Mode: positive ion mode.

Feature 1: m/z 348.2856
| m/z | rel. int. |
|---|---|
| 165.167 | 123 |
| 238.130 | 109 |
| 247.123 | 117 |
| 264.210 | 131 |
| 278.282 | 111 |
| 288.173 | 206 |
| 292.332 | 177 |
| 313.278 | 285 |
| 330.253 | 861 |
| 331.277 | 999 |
Ion formula probably C20H39NNaO2+. This ion alone may not settle the call. Retention 1108 s.

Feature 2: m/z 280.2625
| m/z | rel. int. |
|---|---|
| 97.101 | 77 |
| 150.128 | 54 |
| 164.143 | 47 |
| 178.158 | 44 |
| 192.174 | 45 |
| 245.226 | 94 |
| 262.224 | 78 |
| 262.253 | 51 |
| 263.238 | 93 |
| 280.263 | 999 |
Likely formula C18H33NO ([M+H]+, ion C18H34NO+). (p = 0.85). Retention 1197 s.
Peaks: m/z 97.101 C7H13+; m/z 150.128 C10H16N+; m/z 164.143 C11H18N+; m/z 178.158 C12H20N+; m/z 192.174 C13H22N+; m/z 245.226 C18H29+; m/z 262.253 C18H32N+; m/z 280.263 precursor

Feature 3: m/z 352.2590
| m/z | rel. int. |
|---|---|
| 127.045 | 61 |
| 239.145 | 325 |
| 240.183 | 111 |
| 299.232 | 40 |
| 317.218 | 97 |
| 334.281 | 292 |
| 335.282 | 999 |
The ion is C22H35NNaO+. This ion alone may not settle the call. Some main peaks are unassigned, so the spectrum may be mixed. Retention 1325 s.

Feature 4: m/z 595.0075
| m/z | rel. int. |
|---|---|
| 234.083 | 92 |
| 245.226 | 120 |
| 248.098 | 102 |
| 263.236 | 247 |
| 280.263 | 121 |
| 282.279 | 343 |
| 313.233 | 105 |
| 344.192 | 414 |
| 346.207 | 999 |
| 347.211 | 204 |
Unknown. Retention 1478 s.

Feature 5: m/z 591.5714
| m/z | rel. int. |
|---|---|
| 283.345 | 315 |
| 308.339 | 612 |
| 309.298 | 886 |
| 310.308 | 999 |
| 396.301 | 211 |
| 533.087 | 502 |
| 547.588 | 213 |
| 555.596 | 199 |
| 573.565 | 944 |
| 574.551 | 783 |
Neutral losses: H2O to 573.565, HCl to 555.596. Retention 1565 s.

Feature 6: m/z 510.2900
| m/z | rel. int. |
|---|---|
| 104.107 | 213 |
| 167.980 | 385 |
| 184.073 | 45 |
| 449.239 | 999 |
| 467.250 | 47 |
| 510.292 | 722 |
Fragments with one fitting formula: 104.107 C5H14NO+. Often a marker: 104.107 (choline); isomers are possible. Retention 1598 s.

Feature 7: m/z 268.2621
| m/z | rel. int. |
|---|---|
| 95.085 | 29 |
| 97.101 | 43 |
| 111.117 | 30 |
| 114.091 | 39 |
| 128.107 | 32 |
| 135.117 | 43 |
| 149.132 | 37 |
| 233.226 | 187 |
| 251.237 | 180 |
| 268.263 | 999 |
A weak lead: FA 17:1 amide, C17H33NO, [M+H]+. (p = 0.54). Retention 1618 s.
Peaks: m/z 95.085 C7H11+; m/z 97.101 C7H13+; m/z 111.117 C8H15+; m/z 114.091 C6H12NO+; m/z 128.107 C7H14NO+; m/z 135.117 C10H15+; m/z 233.226 C17H29+; m/z 251.237 C17H31O+; m/z 268.263 precursor

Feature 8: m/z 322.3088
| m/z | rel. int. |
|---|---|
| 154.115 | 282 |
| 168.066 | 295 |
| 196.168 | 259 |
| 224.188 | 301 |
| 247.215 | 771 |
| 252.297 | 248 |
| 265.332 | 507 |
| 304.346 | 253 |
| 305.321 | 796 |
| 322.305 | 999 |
No confident match or formula. Retention 1706 s.

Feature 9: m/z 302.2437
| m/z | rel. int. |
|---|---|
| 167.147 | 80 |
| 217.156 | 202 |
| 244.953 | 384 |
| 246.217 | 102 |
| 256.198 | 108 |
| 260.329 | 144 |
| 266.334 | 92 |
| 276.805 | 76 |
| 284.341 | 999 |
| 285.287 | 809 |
The ion is C18H33NNaO+. This ion alone may not settle the call. Some main peaks are unassigned, so the spectrum may be mixed. Retention 1757 s.

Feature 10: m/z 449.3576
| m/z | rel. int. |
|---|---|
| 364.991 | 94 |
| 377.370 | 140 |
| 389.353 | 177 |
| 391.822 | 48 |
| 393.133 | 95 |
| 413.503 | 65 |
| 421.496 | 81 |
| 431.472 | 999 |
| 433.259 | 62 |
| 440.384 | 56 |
The ion is C26H50NaO4+. This ion alone may not settle the call. Retention 1786 s.

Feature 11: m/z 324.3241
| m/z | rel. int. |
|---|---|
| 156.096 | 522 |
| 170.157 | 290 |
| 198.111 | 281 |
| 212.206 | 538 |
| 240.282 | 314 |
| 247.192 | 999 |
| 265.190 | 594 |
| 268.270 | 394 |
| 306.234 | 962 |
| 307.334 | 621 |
Ion formula probably C21H42NO+. This ion alone may not settle the call. Some main peaks are unassigned, so the spectrum may be mixed. Retention 1788 s.

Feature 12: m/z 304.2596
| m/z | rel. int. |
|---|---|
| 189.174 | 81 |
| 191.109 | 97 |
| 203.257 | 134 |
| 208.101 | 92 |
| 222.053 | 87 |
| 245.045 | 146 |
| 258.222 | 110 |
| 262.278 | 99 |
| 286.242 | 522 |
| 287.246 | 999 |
The ion is C18H35NNaO+. This ion alone may not settle the call. Some main peaks are unassigned, so the spectrum may be mixed. Retention 1829 s.

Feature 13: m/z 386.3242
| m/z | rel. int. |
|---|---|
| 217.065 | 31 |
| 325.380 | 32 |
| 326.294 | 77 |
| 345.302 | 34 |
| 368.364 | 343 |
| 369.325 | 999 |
Ion formula probably C22H44NO4+. Retention 1895 s.

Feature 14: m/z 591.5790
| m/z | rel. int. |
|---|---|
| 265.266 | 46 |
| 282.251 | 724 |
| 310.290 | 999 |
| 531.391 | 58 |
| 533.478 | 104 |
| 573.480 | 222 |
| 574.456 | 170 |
Ion formula probably C38H75N2O2+. This scan alone may not settle the call. Some main peaks are unassigned, so the spectrum may be mixed. Retention 1901 s.

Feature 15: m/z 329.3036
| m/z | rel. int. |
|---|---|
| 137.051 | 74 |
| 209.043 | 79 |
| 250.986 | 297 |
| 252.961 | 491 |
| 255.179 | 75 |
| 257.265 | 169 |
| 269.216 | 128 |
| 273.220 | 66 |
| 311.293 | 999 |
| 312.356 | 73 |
Ion formula probably C20H41O3+. Retention 1935 s.

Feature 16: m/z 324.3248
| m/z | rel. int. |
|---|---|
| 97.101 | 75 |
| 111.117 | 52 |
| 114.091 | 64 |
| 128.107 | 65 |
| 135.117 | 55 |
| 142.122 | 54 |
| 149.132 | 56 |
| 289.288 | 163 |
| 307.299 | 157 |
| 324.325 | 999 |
Likely formula C21H41NO ([M+H]+, ion C21H42NO+). Likely class: Fatty Acyls. (p = 0.94). Retention 1942 s.
Peaks: m/z 97.101 C7H13+; m/z 111.117 C8H15+; m/z 114.091 C6H12NO+; m/z 128.107 C7H14NO+; m/z 135.117 C10H15+; m/z 142.122 C8H16NO+; m/z 149.132 C11H17+; m/z 289.288 C21H37+; m/z 307.299 C21H39O+; m/z 324.325 precursor

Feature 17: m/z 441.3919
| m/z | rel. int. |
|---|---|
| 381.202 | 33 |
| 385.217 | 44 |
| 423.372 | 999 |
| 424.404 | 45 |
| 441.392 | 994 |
Ion formula probably C27H53O4+. This ion alone may not settle the call. Some main peaks are unassigned, so the spectrum may be mixed. Retention 1979 s.

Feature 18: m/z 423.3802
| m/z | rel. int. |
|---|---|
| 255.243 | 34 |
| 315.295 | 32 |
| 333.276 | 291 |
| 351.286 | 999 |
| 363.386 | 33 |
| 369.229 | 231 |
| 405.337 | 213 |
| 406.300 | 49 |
Ion formula probably C27H51O3+. This scan alone may not settle the call. Retention 1980 s.

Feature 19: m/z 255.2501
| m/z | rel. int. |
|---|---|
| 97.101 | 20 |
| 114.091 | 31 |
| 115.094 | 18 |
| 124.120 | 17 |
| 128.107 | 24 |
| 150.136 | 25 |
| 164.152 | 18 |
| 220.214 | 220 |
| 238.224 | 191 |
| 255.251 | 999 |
The ion is C16H32NO+. The selected precursor is its M+1 isotope peak. Retention 2049 s.

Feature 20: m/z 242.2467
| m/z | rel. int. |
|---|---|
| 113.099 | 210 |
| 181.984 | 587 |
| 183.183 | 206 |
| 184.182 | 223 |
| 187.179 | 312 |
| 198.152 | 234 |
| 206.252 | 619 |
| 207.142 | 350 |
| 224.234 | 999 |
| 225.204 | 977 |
Ion formula probably C15H32NO+. Some main peaks are unassigned, so the spectrum may be mixed. Retention 2055 s.

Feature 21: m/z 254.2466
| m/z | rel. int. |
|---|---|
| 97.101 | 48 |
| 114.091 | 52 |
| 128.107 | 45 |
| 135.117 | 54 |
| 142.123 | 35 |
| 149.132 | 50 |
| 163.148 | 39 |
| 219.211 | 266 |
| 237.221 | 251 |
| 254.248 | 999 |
A weak lead: FA 16:1 amide, C16H31NO, [M+H]+. (p = 0.53). Retention 2096 s.
Peaks: m/z 97.101 C7H13+; m/z 114.091 C6H12NO+; m/z 128.107 C7H14NO+; m/z 135.117 C10H15+; m/z 142.123 C8H16NO+; m/z 219.211 C16H27+; m/z 237.221 C16H29O+; m/z 254.248 precursor

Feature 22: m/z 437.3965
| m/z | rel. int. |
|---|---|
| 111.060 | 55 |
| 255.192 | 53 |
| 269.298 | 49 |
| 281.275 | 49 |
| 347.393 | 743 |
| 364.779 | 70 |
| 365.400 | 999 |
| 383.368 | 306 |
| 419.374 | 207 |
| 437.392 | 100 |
Ion formula probably C28H53O3+. This scan alone may not settle the call. Retention 2126 s.

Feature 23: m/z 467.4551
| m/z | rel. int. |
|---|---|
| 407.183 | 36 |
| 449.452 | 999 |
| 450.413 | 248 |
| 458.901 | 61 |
Ion formula probably C29H59N2O2+. This scan alone may not settle the call. Some main peaks are unassigned, so the spectrum may be mixed. Retention 2152 s.

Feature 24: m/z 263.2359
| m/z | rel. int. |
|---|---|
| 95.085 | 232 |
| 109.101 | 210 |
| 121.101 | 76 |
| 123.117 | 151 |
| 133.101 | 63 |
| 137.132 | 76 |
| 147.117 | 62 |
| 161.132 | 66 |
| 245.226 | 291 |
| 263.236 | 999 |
The ion is C18H31O+. Likely class: Fatty Acyls. (p = 1.00). Retention 2204 s.
Peaks: m/z 95.085 C7H11+; m/z 109.101 C8H13+; m/z 121.101 C9H13+; m/z 123.117 C9H15+; m/z 133.101 C10H13+; m/z 137.132 C10H17+; m/z 147.117 C11H15+; m/z 161.132 C12H17+; m/z 245.226 C18H29+; m/z 263.236 precursor

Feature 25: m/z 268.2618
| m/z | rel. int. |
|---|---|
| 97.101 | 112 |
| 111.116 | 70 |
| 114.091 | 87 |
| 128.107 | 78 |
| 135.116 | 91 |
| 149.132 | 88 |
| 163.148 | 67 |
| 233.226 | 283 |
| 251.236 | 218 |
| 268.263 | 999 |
Likely the lipid FA 17:1 amide (C17H33NO, [M+H]+). (p = 0.81). Retention 2277 s.
Peaks: m/z 97.101 C7H13+; m/z 111.116 C8H15+; m/z 114.091 C6H12NO+; m/z 128.107 C7H14NO+; m/z 135.116 C10H15+; m/z 233.226 C17H29+; m/z 251.236 C17H31O+; m/z 268.263 precursor

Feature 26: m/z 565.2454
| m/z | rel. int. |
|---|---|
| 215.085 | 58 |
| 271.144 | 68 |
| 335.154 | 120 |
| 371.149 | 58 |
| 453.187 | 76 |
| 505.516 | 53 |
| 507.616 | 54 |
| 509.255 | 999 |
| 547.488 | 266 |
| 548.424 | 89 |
Unknown. Retention 2314 s.

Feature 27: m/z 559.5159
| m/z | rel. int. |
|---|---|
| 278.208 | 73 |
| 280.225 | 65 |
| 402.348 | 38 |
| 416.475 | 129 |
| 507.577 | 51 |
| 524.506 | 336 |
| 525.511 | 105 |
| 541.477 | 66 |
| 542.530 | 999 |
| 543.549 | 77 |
Likely inorganic or metal-containing ion. (p = 0.80). Retention 2331 s.

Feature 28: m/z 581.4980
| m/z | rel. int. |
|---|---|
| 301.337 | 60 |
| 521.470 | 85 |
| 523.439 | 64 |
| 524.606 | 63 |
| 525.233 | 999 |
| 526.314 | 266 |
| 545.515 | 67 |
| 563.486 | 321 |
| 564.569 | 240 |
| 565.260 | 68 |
The ion is C36H66N2NaO2+. This ion alone may not settle the call. Retention 2375 s.

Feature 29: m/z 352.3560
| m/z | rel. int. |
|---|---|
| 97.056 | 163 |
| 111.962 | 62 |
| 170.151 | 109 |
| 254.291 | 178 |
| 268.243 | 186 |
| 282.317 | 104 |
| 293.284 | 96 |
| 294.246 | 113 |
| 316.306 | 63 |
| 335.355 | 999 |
Ion formula probably C23H46NO+. (p = 0.53). Retention 2387 s.
Peaks: m/z 293.284 C20H37O+

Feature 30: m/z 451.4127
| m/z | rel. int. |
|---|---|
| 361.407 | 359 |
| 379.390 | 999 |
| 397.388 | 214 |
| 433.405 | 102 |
The ion is C29H55O3+. This scan alone may not settle the call. Retention 2444 s.

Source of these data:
Sample origin: Homo sapiens
MS platform: LTQ Orbitrap Velos
Preparation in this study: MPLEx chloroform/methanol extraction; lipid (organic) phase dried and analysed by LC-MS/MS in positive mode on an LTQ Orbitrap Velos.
Sample metadata: method: lipidomics, positive mode; material: Calu-3 2B4 cells; treatment: MERS-CoV expressing RFP infection; time: 7 hours
Study: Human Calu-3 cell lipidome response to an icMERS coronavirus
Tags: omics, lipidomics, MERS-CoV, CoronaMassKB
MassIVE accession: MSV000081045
